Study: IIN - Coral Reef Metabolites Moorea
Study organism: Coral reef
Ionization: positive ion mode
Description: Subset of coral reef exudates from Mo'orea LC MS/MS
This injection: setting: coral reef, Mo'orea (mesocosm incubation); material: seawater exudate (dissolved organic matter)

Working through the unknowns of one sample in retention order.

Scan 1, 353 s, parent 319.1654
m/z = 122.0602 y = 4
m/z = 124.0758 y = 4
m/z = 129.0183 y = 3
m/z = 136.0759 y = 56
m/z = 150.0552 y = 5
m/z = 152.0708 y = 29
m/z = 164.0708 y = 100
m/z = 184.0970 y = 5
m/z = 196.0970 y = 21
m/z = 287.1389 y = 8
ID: Low-mass fragments fit 152.0708 C8H10NO2+, 136.0759 C8H10NO+.

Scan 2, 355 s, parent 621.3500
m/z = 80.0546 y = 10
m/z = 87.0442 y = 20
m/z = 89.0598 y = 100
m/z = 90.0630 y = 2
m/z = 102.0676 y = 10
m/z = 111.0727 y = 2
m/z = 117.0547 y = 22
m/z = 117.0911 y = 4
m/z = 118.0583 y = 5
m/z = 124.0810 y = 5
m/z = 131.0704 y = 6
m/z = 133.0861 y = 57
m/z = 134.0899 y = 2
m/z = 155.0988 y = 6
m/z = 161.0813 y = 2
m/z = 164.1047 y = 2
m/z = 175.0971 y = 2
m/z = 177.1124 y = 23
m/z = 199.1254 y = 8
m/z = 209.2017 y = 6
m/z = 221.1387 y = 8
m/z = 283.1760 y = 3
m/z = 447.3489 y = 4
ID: Ion C26H54NO15+, likely [M+NH4]+ of C26H50O15; structure open. What was isolated is the M+1 isotope of that ion. Estimated probability 0.80.

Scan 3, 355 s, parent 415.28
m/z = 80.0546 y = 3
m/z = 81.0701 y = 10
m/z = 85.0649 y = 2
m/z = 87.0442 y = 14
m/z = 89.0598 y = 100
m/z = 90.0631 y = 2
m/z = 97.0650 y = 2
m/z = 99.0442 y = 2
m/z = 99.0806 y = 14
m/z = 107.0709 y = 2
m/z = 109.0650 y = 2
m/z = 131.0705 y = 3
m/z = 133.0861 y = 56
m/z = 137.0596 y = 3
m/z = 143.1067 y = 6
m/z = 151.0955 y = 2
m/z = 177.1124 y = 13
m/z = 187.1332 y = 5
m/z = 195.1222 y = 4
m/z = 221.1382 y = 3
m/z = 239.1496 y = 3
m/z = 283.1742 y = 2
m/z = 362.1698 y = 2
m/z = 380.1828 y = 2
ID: Low-mass fragments fit 143.1067 C8H15O2+, 133.0861 C6H13O3+, 99.0806 C6H11O+, 89.0598 C4H9O2+, 87.0442 C4H7O2+, 81.0701 C6H9+.

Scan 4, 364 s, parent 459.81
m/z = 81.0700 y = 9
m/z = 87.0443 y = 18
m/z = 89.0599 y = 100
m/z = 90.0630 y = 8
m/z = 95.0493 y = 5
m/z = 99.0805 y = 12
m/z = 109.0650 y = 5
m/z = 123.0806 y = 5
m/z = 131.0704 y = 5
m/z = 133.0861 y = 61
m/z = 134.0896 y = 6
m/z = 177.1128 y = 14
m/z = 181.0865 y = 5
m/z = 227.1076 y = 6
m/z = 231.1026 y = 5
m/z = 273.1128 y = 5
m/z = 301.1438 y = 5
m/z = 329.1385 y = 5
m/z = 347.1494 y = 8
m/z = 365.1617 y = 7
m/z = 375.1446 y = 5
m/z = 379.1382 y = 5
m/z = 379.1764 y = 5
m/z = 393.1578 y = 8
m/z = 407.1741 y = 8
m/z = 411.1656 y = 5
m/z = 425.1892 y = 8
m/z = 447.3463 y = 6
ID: Low-mass fragments fit 133.0861 C6H13O3+, 131.0704 C6H11O3+, 123.0806 C8H11O+, 109.0650 C7H9O+, 99.0805 C6H11O+, 89.0599 C4H9O2+, 87.0443 C4H7O2+, 81.0700 C6H9+.

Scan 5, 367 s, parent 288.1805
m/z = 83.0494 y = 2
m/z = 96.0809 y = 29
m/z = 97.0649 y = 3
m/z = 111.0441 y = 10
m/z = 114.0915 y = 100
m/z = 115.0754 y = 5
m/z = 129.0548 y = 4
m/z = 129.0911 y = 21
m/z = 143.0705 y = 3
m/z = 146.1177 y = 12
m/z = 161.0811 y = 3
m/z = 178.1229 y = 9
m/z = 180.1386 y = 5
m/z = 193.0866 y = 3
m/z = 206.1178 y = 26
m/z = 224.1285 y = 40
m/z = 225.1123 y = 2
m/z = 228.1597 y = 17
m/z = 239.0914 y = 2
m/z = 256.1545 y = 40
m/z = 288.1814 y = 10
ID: Low-mass fragments fit 146.1177 C7H16NO2+, 129.0911 C7H13O2+, 114.0915 C6H12NO+, 111.0441 C6H7O2+, 96.0809 C6H10N+.

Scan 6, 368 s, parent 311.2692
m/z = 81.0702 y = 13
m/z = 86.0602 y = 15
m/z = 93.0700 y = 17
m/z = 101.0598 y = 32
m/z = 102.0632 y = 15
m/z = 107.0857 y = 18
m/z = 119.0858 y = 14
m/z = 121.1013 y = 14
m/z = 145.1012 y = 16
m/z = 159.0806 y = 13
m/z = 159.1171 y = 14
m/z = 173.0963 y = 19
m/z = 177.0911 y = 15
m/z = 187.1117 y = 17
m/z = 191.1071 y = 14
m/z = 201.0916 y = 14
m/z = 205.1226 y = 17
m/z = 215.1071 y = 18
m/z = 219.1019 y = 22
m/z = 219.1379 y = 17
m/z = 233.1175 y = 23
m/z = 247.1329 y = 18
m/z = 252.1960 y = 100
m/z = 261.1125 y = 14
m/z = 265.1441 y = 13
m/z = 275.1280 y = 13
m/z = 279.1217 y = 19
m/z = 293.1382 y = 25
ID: Low-mass fragments fit 121.1013 C9H13+, 107.0857 C8H11+, 101.0598 C5H9O2+, 93.0700 C7H9+, 86.0602 C4H8NO+, 81.0702 C6H9+.

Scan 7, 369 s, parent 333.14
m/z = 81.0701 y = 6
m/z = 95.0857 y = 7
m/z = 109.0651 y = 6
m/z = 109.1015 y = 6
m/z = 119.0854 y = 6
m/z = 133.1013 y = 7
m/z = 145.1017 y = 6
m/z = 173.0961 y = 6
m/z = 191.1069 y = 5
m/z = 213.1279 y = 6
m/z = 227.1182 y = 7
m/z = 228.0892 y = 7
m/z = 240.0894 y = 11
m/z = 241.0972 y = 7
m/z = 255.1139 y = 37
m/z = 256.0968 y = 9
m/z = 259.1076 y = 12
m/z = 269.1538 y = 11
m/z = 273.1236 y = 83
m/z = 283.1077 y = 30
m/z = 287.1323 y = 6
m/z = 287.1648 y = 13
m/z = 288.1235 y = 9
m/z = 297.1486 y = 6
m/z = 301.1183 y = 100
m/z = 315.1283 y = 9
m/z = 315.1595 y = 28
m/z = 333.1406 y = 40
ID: Low-mass fragments fit 133.1013 C10H13+, 119.0854 C9H11+, 109.1015 C8H13+, 109.0651 C7H9O+, 95.0857 C7H11+, 81.0701 C6H9+.

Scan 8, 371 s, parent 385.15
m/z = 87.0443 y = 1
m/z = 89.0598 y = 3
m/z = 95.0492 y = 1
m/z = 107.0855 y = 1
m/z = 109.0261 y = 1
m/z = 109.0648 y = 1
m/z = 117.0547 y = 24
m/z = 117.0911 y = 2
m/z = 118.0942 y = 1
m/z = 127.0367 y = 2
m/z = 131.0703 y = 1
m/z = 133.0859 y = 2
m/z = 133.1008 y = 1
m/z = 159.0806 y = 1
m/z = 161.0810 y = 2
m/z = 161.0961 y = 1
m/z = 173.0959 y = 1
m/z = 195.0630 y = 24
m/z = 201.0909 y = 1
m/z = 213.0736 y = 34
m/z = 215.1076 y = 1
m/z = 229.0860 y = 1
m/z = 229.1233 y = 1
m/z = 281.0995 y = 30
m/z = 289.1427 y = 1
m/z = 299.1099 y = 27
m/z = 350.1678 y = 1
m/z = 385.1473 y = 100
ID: Low-mass fragments fit 161.0810 C7H13O4+, 117.0911 C6H13O2+, 117.0547 C5H9O3+, 89.0598 C4H9O2+.

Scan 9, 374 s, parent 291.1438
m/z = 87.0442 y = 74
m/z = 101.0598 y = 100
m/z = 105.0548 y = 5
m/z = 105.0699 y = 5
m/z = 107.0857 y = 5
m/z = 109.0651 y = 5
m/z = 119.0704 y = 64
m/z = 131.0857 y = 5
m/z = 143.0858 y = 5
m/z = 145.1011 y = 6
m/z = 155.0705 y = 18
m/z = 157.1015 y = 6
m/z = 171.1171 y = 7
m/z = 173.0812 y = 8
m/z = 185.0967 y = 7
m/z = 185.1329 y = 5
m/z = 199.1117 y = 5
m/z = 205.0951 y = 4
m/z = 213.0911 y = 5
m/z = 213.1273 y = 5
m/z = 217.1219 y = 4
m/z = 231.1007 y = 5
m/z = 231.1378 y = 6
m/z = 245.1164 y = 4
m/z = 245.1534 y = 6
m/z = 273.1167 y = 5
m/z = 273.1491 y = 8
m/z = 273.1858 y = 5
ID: Low-mass fragments fit 173.0812 C8H13O4+, 155.0705 C8H11O3+, 119.0704 C5H11O3+, 107.0857 C8H11+, 105.0548 C4H9O3+, 101.0598 C5H9O2+, 87.0442 C4H7O2+.

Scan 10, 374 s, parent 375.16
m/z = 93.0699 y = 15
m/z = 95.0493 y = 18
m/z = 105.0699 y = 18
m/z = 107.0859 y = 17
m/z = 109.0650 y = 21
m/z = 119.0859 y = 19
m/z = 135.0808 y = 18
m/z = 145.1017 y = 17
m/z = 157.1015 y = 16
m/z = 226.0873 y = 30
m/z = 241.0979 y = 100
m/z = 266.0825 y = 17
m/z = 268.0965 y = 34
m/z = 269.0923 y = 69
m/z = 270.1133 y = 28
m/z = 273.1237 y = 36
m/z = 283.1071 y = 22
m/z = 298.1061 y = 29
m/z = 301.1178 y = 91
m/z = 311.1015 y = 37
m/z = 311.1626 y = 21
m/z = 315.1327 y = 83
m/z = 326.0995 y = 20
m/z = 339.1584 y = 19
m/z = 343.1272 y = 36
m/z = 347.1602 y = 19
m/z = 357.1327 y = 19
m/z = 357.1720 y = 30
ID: Low-mass fragments fit 157.1015 C12H13+, 145.1017 C11H13+, 135.0808 C9H11O+, 119.0859 C9H11+, 109.0650 C7H9O+, 107.0859 C8H11+, 105.0699 C8H9+, 95.0493 C6H7O+, 93.0699 C7H9+.

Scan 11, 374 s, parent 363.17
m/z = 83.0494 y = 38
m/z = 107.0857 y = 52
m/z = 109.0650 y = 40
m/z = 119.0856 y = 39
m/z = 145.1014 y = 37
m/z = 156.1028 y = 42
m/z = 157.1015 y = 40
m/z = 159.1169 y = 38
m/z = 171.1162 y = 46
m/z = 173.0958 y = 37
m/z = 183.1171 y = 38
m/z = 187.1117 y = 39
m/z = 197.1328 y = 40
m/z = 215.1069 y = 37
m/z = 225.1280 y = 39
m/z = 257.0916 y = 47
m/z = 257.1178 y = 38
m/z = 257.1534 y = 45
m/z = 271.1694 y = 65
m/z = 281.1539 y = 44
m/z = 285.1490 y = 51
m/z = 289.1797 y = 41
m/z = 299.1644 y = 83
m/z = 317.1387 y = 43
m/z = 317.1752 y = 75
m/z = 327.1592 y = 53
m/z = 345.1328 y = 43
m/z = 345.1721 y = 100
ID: Reads as calcium adduct ion (CaC15H31O7+). Estimated probability 0.61.

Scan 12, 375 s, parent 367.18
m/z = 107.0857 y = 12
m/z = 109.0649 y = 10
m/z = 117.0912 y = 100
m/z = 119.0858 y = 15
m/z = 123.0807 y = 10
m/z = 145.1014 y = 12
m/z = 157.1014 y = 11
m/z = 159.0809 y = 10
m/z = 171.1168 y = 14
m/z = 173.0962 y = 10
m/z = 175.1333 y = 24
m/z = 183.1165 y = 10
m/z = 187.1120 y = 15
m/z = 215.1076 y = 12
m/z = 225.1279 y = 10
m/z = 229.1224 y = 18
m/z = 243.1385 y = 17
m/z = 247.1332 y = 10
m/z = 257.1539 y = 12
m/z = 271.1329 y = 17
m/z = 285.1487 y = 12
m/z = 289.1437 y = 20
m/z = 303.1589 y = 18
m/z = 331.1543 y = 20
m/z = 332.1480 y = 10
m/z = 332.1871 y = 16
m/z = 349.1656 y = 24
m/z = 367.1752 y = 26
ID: Low-mass fragments fit 171.1168 C13H15+, 157.1014 C12H13+, 145.1014 C11H13+, 123.0807 C8H11O+, 119.0858 C9H11+, 117.0912 C6H13O2+, 109.0649 C7H9O+, 107.0857 C8H11+.

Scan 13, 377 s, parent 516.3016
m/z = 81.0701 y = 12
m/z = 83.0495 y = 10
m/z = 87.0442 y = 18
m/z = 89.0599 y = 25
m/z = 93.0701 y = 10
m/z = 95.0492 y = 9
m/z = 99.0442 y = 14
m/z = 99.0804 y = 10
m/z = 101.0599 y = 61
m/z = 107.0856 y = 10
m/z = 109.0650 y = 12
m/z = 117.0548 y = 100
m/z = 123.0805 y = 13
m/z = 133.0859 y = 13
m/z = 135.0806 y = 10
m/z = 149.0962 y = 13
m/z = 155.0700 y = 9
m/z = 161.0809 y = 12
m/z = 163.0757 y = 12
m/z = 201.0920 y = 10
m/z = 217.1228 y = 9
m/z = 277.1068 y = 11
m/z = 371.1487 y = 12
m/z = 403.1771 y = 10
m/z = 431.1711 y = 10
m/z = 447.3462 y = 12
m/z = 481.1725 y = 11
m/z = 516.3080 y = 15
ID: Low-mass fragments fit 161.0809 C7H13O4+, 149.0962 C10H13O+, 135.0806 C9H11O+, 133.0859 C6H13O3+, 123.0805 C8H11O+, 117.0548 C5H9O3+, 109.0650 C7H9O+, 107.0856 C8H11+, 101.0599 C5H9O2+, 99.0804 C6H11O+, 99.0442 C5H7O2+, 95.0492 C6H7O+, 93.0701 C7H9+, 89.0599 C4H9O2+, 87.0442 C4H7O2+, 83.0495 C5H7O+, 81.0701 C6H9+.

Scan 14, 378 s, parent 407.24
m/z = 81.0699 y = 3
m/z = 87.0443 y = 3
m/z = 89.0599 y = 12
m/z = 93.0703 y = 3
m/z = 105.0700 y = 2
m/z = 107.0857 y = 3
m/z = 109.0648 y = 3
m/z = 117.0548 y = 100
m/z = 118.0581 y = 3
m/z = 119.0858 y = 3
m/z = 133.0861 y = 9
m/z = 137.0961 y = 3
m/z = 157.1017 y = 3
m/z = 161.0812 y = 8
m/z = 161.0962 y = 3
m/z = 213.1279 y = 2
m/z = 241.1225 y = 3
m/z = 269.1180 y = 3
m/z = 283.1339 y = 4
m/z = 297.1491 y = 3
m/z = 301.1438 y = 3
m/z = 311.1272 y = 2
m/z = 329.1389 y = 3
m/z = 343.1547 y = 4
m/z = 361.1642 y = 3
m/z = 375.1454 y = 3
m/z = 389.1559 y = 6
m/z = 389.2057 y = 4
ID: Low-mass fragments fit 161.0812 C7H13O4+, 133.0861 C6H13O3+, 117.0548 C5H9O3+, 89.0599 C4H9O2+.

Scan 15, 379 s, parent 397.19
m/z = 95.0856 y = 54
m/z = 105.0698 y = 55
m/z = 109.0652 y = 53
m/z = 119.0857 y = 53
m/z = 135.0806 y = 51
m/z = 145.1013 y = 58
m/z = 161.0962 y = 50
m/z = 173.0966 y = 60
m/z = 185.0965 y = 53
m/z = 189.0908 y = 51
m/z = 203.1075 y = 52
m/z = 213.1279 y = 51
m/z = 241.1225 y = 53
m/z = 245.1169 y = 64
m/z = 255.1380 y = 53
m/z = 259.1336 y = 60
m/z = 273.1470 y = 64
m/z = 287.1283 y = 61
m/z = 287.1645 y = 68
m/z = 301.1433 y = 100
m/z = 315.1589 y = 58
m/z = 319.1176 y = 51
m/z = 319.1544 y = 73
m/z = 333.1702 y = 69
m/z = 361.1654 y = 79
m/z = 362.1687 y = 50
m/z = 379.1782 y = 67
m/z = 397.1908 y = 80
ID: Reads as calcium adduct ion (CaC16H36NO5Cl+). Estimated probability 0.61.
